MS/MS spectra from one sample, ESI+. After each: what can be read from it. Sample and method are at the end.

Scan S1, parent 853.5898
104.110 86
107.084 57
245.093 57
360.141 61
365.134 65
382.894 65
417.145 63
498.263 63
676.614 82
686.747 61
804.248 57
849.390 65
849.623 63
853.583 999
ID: Tentative composition C42H86NaO15+. Another ion of the same compound would help confirm this. RT = 352 s

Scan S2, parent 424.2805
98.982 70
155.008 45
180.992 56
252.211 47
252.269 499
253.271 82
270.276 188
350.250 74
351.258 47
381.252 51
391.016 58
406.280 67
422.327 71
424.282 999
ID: Tentative composition C20H43NO6P+. A better scan would help confirm this. RT = 350 s.
Fragment ions: 98.982 = H4O4P+; 252.269 = C17H34N+ (loss of C3H9O6P); 270.276 = C17H36NO+ (loss of C3H7O5P); 424.282 = C20H43NO6P+ precursor

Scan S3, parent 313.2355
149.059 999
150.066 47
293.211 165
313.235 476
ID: Tentative composition C18H33O4+. A better scan would help confirm this. RT = 329 s.
Fragment ions: 149.059 = C9H9O2+ (loss of C9H24O2); 313.235 = C18H33O4+ precursor

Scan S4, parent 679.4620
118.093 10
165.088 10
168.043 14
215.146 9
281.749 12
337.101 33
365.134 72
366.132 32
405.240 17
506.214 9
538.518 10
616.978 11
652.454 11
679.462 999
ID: Tentative composition C33H68NaO12+. Another ion of the same compound would help confirm this. RT = 306 s

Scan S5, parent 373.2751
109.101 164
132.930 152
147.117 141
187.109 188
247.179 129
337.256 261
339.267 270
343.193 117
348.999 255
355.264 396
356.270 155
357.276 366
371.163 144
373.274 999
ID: Tentative composition C24H37O3+. RT = 292 s

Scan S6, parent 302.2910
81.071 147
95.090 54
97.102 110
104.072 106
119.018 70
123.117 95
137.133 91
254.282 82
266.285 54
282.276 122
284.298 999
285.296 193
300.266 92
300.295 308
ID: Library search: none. No confident formula. Small ions: 97.102 C7H13+, 81.071 C6H9+. RT = 347 s

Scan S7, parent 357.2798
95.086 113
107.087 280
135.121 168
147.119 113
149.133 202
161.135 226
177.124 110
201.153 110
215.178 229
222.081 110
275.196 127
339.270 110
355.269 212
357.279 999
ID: Tentative composition C24H37O2+. RT = 307 s

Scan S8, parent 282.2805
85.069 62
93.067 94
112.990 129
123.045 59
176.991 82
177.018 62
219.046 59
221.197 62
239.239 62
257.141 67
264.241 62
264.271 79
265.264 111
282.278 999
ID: Composition C18H36NO+; not identified further. A better scan would help confirm this. RT = 322 s

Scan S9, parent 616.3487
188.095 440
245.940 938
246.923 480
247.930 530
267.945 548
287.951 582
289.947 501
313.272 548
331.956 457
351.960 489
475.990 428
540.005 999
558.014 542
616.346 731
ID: Tentative composition C27H55NO12P+. A better scan would help confirm this. Much of the strong signal is not assigned to this ion. RT = 339 s

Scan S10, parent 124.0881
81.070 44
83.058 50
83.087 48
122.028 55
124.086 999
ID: Composition C6H10N3+; not identified further. A better scan would help confirm this. RT = 336 s

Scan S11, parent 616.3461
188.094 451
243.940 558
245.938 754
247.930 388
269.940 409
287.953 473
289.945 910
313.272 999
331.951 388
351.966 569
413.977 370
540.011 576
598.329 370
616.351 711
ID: Composition C27H55NO12P+; not identified further. A better scan would help confirm this. RT = 343 s

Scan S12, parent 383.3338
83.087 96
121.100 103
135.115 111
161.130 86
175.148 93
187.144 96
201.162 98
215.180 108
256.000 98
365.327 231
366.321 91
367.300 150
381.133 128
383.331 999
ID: Composition C27H43O+; not identified further. A better scan would help confirm this. RT = 316 s

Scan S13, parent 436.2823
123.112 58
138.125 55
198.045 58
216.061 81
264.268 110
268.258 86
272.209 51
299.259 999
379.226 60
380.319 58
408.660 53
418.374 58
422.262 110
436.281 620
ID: Tentative composition C21H43NO6P+. A better scan would help confirm this. RT = 341 s.
Fragment ions: 216.061 = C5H15NO6P+; 264.268 = C18H34N+ (loss of C3H9O6P); 299.259 = C18H35O3+ (loss of C3H8NO3P); 379.226 = C18H36O6P+ (loss of C3H7N); 422.262 = C20H41NO6P+ (loss of CH2); 436.281 = C21H43NO6P+ precursor

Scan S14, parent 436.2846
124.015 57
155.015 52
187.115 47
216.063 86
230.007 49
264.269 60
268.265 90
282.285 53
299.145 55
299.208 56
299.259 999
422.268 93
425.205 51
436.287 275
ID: Tentative composition C21H43NO6P+. A better scan would help confirm this. RT = 340 s.
Fragment ions: 124.015 = C2H7NO3P+; 264.269 = C18H34N+ (loss of C3H9O6P); 268.265 = C17H34NO+ (loss of C4H9O5P); 299.259 = C18H35O3+ (loss of C3H8NO3P); 422.268 = C20H41NO6P+ (loss of CH2); 436.287 = C21H43NO6P+ precursor

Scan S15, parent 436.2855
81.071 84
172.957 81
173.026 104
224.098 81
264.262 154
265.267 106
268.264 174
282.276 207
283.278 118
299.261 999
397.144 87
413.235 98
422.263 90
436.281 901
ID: Tentative composition C21H43NO6P+. A better scan would help confirm this. RT = 342 s

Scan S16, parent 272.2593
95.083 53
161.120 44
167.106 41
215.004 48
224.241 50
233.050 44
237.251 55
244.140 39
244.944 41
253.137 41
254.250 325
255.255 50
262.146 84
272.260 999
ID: Tentative composition C16H34NO2+. RT = 290 s

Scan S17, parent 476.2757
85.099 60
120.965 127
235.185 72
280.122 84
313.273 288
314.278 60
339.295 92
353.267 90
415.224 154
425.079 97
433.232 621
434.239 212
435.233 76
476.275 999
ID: Probably LPE 16:0, C21H44NO7P, as [M+Na]+. RT = 353 s.
Fragment ions: 313.273 = C19H37O3+ (loss of C2H7NNaO4P); 353.267 = C19H38NaO4+ (loss of C2H6NO3P); 415.224 = C19H37NaO6P+ (loss of C2H7NO); 433.232 = C19H39NaO7P+ (loss of C2H5N); 476.275 = C21H44NNaO7P+ precursor

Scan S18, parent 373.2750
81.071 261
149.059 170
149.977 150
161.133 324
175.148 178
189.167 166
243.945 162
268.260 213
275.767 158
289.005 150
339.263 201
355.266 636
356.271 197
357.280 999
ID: Tentative composition C24H37O3+. RT = 317 s

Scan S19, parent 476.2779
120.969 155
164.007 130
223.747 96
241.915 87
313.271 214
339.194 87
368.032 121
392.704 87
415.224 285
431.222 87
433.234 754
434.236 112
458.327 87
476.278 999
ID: Ion C21H44NNaO7P+, likely [M+Na]+ of C21H44NO7P; structure open. Likely class: Glycerophospholipids. RT = 352 s.
Fragment ions: 120.969 = C2H2O4P+; 164.007 = C2H8NNaO4P+; 313.271 = C19H37O3+ (loss of C2H7NNaO4P); 415.224 = C19H37NaO6P+ (loss of C2H7NO); 433.234 = C19H39NaO7P+ (loss of C2H5N); 476.278 = C21H44NNaO7P+ precursor

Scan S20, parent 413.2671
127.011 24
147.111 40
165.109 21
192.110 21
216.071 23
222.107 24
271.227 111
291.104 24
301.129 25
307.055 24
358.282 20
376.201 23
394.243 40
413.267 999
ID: Tentative composition C24H38NaO4+. A better scan would help confirm this. RT = 296 s

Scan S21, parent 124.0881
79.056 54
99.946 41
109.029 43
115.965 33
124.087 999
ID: Tentative composition C6H10N3+. A better scan would help confirm this. RT = 330 s

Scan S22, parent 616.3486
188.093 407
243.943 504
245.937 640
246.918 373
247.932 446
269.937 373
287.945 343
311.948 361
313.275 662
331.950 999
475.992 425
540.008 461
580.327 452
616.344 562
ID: Tentative composition C27H55NO12P+. A better scan would help confirm this. Much of the strong signal is not assigned to this ion. RT = 340 s

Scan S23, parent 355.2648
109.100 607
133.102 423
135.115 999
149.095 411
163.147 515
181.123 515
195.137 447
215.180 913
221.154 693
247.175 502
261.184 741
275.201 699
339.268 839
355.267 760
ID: Composition C24H35O2+; not identified further. A better scan would help confirm this. RT = 316 s.
Fragment ions: 109.100 = C8H13+; 133.102 = C10H13+; 135.115 = C10H15+; 149.095 = C10H13O+; 163.147 = C12H19+ (loss of C12H16O2); 181.123 = C11H17O2+ (loss of C13H18); 195.137 = C12H19O2+ (loss of C12H16); 215.180 = C16H23+ (loss of C8H12O2); 221.154 = C14H21O2+ (loss of C10H14); 261.184 = C17H25O2+ (loss of C7H10); 275.201 = C18H27O2+ (loss of C6H8); 355.267 = C24H35O2+ precursor

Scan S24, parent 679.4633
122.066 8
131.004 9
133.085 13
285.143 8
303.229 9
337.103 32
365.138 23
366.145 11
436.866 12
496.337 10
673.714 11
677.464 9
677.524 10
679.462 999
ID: Tentative composition C33H68NaO12+. Another ion of the same compound would help confirm this. RT = 306 s

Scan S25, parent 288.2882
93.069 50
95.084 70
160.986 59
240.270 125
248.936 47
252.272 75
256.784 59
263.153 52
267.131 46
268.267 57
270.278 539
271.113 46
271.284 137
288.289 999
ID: Tentative composition C17H38NO2+. RT = 316 s.
Fragment ions: 93.069 = C7H9+ (loss of C10H29NO2); 95.084 = C7H11+ (loss of C10H27NO2); 240.270 = C16H34N+ (loss of CH4O2); 270.278 = C17H36NO+ (loss of H2O); 288.289 = C17H38NO2+ precursor

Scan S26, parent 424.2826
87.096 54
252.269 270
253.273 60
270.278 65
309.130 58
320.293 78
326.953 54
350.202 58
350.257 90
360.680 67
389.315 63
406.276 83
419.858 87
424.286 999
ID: Tentative composition C20H43NO6P+. A better scan would help confirm this. RT = 347 s

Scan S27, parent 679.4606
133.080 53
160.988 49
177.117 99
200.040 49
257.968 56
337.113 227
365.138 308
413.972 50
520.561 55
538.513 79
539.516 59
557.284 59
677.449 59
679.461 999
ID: Tentative composition C33H68NaO12+. Another ion of the same compound would help confirm this. RT = 304 s

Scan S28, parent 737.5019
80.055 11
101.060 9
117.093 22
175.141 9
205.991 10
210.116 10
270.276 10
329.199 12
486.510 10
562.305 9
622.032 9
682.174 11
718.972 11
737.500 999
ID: Composition C36H74NaO13+; not identified further. Another ion of the same compound would help confirm this. RT = 323 s

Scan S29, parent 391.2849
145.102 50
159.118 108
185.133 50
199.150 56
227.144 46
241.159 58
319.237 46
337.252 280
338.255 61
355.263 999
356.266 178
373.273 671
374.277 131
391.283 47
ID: Likely cholic acid, CC(CCC(=O)O)C1CCC2C3C(O)CC4CC(O)CCC4(C)C3CC(O)C12C or a close isomer (C24H40O5, [M+H-H2O]+). Likely class: Steroids and steroid derivatives. RT = 291 s.
Fragment ions: 145.102 = C11H13+; 159.118 = C12H15+; 185.133 = C14H17+; 199.150 = C15H19+ (loss of C9H20O4); 337.252 = C24H33O+ (loss of 3 H2O); 355.263 = C24H35O2+ (loss of 2 H2O); 373.273 = C24H37O3+ (loss of H2O); 391.283 = C24H39O4+ precursor
Possible structures (probability): cholic acid, CC(CCC(=O)O)C1CCC2C3C(O)CC4CC(O)CCC4(C)C3CC(O)C12C as [M+H-H2O]+ (0.35); CC(CCC(=O)O)C1CCC2C3CCC4CC(O)CCC4(C)C34OC4CC12C as [M+H]+ (0.04); 3beta-Hydroxy-11-oxo-5beta-cholan-24-oic Acid, CC(CCC(=O)O)C1CCC2C3CCC4CC(O)CCC4(C)C3C(=O)CC12C as [M+H]+ (0.04); CC(CCC(=O)O)C1CCC2C3C(O)CC4CC(O)CCC4(C)C3C(O)CC12C as [M+H-H2O]+ (0.04); 3alpha,12alpha,15alpha-Trihydroxy-5beta-cholan-24-oic Acid, CC(CCC(=O)O)C1CC(O)C2C3CCC4CC(O)CCC4(C)C3CC(O)C12C as [M+H-H2O]+ (0.04); something else (0.49)

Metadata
Sample origin: Homo sapiens
Acquired on: impact
Clinical group: healthy
Time: day 6
Material: feces
Method: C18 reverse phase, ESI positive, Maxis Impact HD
Extract: ethanol-water (9:1)
Data set: Malawi Legume Study
Keywords: Stool, metabolomics
